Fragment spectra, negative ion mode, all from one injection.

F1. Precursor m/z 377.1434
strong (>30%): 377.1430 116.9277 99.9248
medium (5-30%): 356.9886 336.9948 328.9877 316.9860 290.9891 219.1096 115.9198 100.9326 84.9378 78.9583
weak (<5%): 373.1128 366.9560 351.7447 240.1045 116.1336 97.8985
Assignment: Reads as iron adduct ion (FeC16H32NO3Cl-). Confidence 0.59. It comes off at 3.9 min.

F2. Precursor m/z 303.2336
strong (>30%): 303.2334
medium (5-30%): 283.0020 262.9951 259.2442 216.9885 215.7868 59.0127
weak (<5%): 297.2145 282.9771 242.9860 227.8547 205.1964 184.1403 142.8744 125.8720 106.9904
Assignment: Ion formula probably C20H31O2-. This scan alone may not settle the call. It comes off at 4.5 min.

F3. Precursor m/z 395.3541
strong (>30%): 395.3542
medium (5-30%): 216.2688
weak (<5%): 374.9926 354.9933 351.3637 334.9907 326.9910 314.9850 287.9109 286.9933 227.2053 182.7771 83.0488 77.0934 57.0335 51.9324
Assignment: Ion formula probably C25H47O3-. This scan alone may not settle the call. It comes off at 4.7 min.

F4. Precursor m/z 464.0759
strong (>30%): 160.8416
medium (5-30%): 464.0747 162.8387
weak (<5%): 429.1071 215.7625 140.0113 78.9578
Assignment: Reads as inorganic or metal-containing ion. Confidence 0.80. It comes off at 4.4 min.

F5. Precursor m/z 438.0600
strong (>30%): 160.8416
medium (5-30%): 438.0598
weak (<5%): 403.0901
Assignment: Reads as inorganic or metal-containing ion. This scan alone may not settle the call. Confidence 0.78. It comes off at 3.8 min.

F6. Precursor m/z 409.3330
strong (>30%): 409.3320 [C25H45O4- precursor]
medium (5-30%): 391.3229 [C25H43O3-] 365.3435 [C24H45O2-] 347.3328 [C24H43O-] 301.7083 60.9208
weak (<5%): 388.9860 368.9800 288.0596 152.9948 60.9174
Assignment: Ion C25H45O4-, likely [M-H]- of C25H46O4; structure open. This scan alone may not settle the call. Confidence 0.92. It comes off at 3.5 min.

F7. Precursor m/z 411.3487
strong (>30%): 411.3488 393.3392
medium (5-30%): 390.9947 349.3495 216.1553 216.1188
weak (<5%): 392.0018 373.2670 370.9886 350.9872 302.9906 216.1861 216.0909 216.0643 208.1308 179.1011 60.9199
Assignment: Mass differences fit H2O to 393.3392. Formula candidates: C25H47O4- 0.91. Top candidate: [M-H]- of C25H48O4. Under C25H47O4-: fragment formulas: 393.3392 C25H45O3-, 349.3495 C24H45O-. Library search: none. It comes off at 4.5 min.

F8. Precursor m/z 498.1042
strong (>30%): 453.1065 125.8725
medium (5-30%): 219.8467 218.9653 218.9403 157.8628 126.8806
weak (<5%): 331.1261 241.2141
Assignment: Reads as inorganic or metal-containing ion. Confidence 0.80. It comes off at 4.4 min.

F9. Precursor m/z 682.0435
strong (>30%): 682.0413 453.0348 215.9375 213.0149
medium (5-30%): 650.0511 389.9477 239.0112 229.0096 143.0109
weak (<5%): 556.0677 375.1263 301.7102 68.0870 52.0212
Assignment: Formula: undetermined. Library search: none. It comes off at 4.4 min.

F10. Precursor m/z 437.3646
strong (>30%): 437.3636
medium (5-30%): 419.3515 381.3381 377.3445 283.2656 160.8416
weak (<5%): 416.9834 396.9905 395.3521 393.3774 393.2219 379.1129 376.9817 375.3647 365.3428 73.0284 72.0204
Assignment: Ion formula probably C27H49O4-. It comes off at 4.4 min.

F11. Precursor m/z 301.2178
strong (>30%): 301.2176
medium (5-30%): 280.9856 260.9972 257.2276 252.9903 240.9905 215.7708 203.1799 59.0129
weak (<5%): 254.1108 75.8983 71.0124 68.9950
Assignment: The ion is C20H29O2-. It comes off at 3.6 min.

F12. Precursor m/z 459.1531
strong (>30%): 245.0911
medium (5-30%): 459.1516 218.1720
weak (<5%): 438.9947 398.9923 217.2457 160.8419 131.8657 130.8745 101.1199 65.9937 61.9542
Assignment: Formula candidates: C22H27N4O3S2- 0.15; C21H23N4O8- 0.12. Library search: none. It comes off at 4.3 min.

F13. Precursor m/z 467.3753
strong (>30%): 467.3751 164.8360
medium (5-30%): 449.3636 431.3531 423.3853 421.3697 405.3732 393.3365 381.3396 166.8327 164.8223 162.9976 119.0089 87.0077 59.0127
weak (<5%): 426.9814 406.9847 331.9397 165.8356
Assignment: Ion formula probably C28H51O5-. This scan alone may not settle the call. It comes off at 3.7 min.

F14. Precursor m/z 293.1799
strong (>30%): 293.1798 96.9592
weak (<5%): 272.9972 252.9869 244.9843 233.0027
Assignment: Ion C14H29O4S-, likely [M-H]- of C14H30O4S; structure open. It comes off at 4.2 min.

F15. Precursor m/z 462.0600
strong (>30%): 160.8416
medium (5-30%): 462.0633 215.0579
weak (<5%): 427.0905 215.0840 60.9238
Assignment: Reads as inorganic or metal-containing ion. Confidence 0.80. It comes off at 3.6 min.

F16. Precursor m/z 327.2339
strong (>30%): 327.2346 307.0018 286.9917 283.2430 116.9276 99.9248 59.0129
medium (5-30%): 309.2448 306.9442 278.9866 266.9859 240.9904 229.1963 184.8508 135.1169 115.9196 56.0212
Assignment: The ion is C22H31O2-. It comes off at 4.5 min.

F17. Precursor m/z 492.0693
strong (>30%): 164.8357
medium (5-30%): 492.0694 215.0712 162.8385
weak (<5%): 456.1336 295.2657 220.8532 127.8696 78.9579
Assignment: Reads as inorganic or metal-containing ion. Confidence 0.80. It comes off at 4.1 min.

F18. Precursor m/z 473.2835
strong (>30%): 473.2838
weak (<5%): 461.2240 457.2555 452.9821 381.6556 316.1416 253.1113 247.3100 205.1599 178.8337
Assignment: The ion is C28H42O4P-. This scan alone may not settle the call. It comes off at 3.6 min.

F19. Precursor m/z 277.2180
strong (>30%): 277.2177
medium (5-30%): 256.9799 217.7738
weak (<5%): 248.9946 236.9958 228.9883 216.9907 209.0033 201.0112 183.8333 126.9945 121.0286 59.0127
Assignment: The ion is C18H29O2-. It comes off at 3.9 min.

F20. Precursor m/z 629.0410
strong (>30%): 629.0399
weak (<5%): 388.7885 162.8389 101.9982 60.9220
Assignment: Reads as inorganic or metal-containing ion. Confidence 0.65. It comes off at 4.5 min.

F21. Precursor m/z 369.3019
strong (>30%): 369.3020 [C22H41O4- precursor] 351.2914 [C22H39O3-]
medium (5-30%): 307.3013 [C21H39O-]
weak (<5%): 348.9941 328.9861 323.2976 300.9904 288.9882
Assignment: [M-H]- of C22H42O4; a weak lead is Docosanedioate, O=C(O)CCCCCCCCCCCCCCCCCCCCC(=O)O or something close to it. Confidence 0.67. It comes off at 3.5 min.
Chance of each structure for C22H42O4 [M-H]-: 0.67 Docosanedioate, O=C(O)CCCCCCCCCCCCCCCCCCCCC(=O)O; 0.04 9,12-dimethylicosanedioic acid, CC(CCCCCCCC(=O)O)CCC(C)CCCCCCCC(=O)O; 0.29 something else

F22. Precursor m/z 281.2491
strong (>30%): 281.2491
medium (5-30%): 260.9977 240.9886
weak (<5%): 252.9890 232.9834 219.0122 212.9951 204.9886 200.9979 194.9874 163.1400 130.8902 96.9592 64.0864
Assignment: Ion formula probably C18H33O2-. May be an in-source fragment. It comes off at 3.5 min.

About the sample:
Organism or sample type: Danio rerio
MS platform: Thermo Q Exactive HF-X Orbitrap
Genotype: wild type
Method: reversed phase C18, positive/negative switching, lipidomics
Time: 4 weeks
Material: muscle
This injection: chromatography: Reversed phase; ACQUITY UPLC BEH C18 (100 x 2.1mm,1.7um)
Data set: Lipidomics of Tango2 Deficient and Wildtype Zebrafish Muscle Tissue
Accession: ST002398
